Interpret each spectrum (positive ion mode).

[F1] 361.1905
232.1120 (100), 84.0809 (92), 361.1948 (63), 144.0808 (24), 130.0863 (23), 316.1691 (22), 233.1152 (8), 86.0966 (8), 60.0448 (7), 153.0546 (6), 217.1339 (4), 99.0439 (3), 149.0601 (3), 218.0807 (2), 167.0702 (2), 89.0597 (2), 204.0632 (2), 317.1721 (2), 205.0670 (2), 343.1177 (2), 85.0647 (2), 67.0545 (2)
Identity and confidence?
Neutral losses: CH3NO to 316.1691. Formula candidates: C23H25N2O2+ (score 0.65, explains 77%). The first would be C23H24N2O2 as [M+H]+. If C23H25N2O2+: assigned ions: 316.1691 C22H22NO+, 232.1120 C17H14N+, 217.1339 C13H17N2O+, 144.0808 C10H10N+, 130.0863 C6H12NO2+, 86.0966 C5H12N+, 84.0809 C5H10N+, 60.0448 C2H6NO+. Elutes at 189 s.

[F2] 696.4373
89.0598 (100) <C4H9O2+>, 133.0859 (57) <C6H13O3+>, 87.0443 (15) <C4H7O2+>, 177.1127 (13) <C8H17O4+>, 131.0700 (3), 103.8612 (2), 431.1116 (2), 477.1617 (2), 379.6551 (2), 73.0653 (2)
Best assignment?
[M+NH4]+ of C30H62O16; best candidate, uncertain: HO-PEG15-OH, OCCOCCOCCOCCOCCOCCOCCOCCOCCOCCOCCOCCOCCOCCOCCO. Likely class: Organooxygen compounds. Elutes at 191 s.
Ranked candidates for C30H62O16 [M+NH4]+: 54% HO-PEG15-OH, OCCOCCOCCOCCOCCOCCOCCOCCOCCOCCOCCOCCOCCOCCOCCO; 46% something else

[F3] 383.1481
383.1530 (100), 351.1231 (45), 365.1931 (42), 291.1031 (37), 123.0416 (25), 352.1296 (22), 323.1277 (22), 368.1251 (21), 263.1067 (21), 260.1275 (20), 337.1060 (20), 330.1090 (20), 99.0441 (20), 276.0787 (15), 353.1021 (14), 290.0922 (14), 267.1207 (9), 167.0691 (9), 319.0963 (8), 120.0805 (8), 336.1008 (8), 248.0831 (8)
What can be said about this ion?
Neutral losses: CH4O to 351.1231, C2H6O to 337.1060, C2H4O2 to 323.1277. By mass alone: 120.0805 C8H10N+, 99.0441 C5H7O2+. Commonly read as 120.0805 (phenylalanine immonium), though other structures fit. Elutes at 193 s.

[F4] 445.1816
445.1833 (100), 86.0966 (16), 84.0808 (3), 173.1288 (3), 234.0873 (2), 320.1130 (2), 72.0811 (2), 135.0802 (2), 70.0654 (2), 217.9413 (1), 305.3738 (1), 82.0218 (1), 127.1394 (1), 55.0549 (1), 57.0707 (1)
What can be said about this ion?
By mass alone: 173.1288 C8H17N2O2+, 135.0802 C9H11O+, 86.0966 C5H12N+, 84.0808 C5H10N+, 72.0811 C4H10N+, 70.0654 C4H8N+. Commonly read as 86.0966 (leucine or isoleucine immonium), 84.0808 (lysine or pipecolate immonium), though other structures fit. Elutes at 195 s.

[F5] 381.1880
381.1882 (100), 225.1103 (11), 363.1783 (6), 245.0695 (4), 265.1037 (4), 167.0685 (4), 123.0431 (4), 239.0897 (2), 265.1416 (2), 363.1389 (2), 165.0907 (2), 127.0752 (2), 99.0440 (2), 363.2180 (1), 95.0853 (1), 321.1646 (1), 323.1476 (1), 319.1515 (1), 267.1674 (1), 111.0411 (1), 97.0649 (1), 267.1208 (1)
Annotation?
Neutral losses: H2O to 363.1783. By mass alone: 127.0752 C7H11O2+, 99.0440 C5H7O2+, 97.0649 C6H9O+, 95.0853 C7H11+. Elutes at 195 s.

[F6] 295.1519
295.1512 (100) <precursor>, 163.0753 (15), 209.1173 (14) <C12H17O3+>, 191.1066 (12) <C12H15O2+>, 251.1615 (10) <C13H24NaO3+>, 125.0599 (10) <C7H9O2+>, 133.0648 (9) <C9H9O+>, 277.1795 (9), 127.1118 (8) <C8H15O+>, 71.0493 (7) <C4H7O+>, 163.1114 (7) <C11H15O+>, 125.0960 (7) <C8H13O+>, 107.0855 (7) <C8H11+>, 135.0802 (6) <C9H11O+>, 99.0440 (6) <C5H7O2+>, 121.0648 (5) <C8H9O+>, 93.0699 (5) <C7H9+>, 145.1009 (5) <C11H13+>, 109.0648 (5) <C7H9O+>, 123.0804 (5) <C8H11O+>, 155.1066 (5) <C9H15O2+>, 149.0956 (5) <C10H13O+>
Which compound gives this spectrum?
Likely formula C14H24O5 ([M+Na]+, ion C14H24NaO5+). Elutes at 196 s.

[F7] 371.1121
283.0962 (100) <C17H15O4+>, 325.1069 (24) <C19H17O5+>, 311.0910 (20) <C18H15O5+>, 297.1116 (19) <C18H17O4+>, 371.1161 (7) <precursor>, 284.1001 (7), 353.1007 (6) <C20H17O6+>, 268.0740 (6), 315.1208 (5), 246.1102 (5), 343.1174 (4) <C19H19O6+>, 255.1015 (4), 89.0597 (4), 167.0703 (3), 209.1171 (3), 84.0808 (3), 123.0431 (3), 265.0864 (3), 177.0783 (2), 137.0597 (2), 310.0827 (2), 321.0754 (1)
What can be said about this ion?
Likely formula C20H18O7 ([M+H]+, ion C20H19O7+). Elutes at 196 s.

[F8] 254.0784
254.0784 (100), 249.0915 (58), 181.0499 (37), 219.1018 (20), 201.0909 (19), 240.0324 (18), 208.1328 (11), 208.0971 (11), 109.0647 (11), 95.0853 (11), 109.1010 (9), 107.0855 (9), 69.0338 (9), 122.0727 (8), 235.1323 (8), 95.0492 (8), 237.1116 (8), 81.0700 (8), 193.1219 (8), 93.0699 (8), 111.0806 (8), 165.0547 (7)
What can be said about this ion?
By mass alone: 111.0806 C7H11O+, 109.0647 C7H9O+, 107.0855 C8H11+, 95.0853 C7H11+, 95.0492 C6H7O+, 93.0699 C7H9+, 81.0700 C6H9+, 69.0338 C4H5O+. Elutes at 196 s.

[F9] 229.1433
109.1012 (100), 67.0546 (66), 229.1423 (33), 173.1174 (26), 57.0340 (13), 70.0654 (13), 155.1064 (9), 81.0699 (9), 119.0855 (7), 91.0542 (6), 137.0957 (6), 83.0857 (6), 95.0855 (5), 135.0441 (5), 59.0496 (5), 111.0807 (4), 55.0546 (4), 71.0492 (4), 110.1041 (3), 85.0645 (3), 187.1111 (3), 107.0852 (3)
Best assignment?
By mass alone: 173.1174 C9H17O3+, 155.1064 C9H15O2+, 137.0957 C9H13O+, 109.1012 C8H13+, 95.0855 C7H11+, 83.0857 C6H11+, 81.0699 C6H9+, 70.0654 C4H8N+, 67.0546 C5H7+, 57.0340 C3H5O+. Elutes at 197 s.

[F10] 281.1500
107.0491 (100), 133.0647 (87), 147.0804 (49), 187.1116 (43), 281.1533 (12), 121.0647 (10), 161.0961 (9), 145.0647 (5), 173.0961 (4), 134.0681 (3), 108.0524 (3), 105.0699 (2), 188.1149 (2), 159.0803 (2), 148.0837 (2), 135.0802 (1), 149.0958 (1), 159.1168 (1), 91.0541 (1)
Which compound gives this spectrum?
By mass alone: 121.0647 C8H9O+, 107.0491 C7H7O+. Formula candidates: C14H21N2O4+ (score 0.47, explains 100%). Elutes at 198 s.

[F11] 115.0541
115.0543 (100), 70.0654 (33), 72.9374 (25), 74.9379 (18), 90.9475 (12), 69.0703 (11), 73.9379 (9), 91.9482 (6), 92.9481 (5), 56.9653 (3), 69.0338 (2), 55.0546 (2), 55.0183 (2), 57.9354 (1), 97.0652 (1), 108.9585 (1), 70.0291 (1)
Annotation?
Unassigned. Elutes at 199 s.

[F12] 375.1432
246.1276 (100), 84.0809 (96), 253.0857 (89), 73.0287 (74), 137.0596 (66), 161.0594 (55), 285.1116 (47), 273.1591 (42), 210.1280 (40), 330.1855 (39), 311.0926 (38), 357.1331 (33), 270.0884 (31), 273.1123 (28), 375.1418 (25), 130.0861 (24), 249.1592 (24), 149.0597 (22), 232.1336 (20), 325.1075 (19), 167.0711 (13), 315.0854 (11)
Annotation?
Neutral losses: H2O to 357.1331. By mass alone: 130.0861 C6H12NO2+, 84.0809 C5H10N+, 73.0287 C3H5O2+. Commonly read as 84.0809 (lysine or pipecolate immonium), though other structures fit. Elutes at 200 s.

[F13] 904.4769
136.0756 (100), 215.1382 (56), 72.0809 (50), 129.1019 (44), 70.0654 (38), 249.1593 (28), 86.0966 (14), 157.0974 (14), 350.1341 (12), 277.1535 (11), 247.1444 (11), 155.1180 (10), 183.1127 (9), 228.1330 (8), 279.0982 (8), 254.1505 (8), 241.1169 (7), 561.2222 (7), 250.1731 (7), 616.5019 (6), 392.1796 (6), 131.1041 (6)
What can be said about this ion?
By mass alone: 157.0974 C7H13N2O2+, 155.1180 C8H15N2O+, 136.0756 C8H10NO+, 129.1019 C6H13N2O+, 86.0966 C5H12N+, 72.0809 C4H10N+, 70.0654 C4H8N+. Commonly read as 136.0756 (tyrosine immonium), 70.0654 (proline immonium), though other structures fit. Elutes at 200 s.

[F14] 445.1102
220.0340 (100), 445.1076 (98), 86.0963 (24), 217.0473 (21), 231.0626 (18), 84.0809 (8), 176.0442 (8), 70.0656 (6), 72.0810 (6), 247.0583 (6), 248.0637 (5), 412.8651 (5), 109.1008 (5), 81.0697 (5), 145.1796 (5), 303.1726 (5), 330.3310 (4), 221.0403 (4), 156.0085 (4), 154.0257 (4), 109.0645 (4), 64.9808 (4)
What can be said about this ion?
By mass alone: 86.0963 C5H12N+, 84.0809 C5H10N+, 72.0810 C4H10N+, 70.0656 C4H8N+. Commonly read as 86.0963 (leucine or isoleucine immonium), though other structures fit. Elutes at 201 s.

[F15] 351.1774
351.1779 (100) <precursor>, 333.1671 (6) <C17H26NaO5+>, 223.1304 (4) <C11H20NaO3+>, 182.1175 (3), 125.0960 (2) <C8H13O+>, 107.0853 (2) <C8H11+>, 208.0974 (2), 333.2051 (2), 99.0441 (2) <C5H7O2+>, 304.1920 (2), 149.0965 (2) <C10H13O+>, 95.0489 (1) <C6H7O+>, 251.1263 (1) <C12H20NaO4+>, 135.0804 (1) <C9H11O+>, 153.0908 (1) <C9H13O2+>, 93.0698 (1) <C7H9+>, 189.1274 (1) <C13H17O+>, 167.1079 (1), 95.0857 (1) <C7H11+>, 183.1020 (1) <C10H15O3+>, 333.1317 (1), 125.0599 (1) <C7H9O2+>
What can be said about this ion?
Best ion formula, uncertain: C17H28NaO6+. Elutes at 201 s.

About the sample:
Organism: Homo sapiens
MS platform: Q Exactive
Study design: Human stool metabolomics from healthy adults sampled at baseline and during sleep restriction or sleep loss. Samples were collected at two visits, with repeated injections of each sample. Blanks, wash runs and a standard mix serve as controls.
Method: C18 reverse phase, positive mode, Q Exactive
Extract: ethanol-water (9:1)
Time: visit 1
Material: stool
Treatment: sleep restriction/sleep loss
Title: ONR Primary - Stool
Tags: metabolomics, GNPS, Humans, Sleep
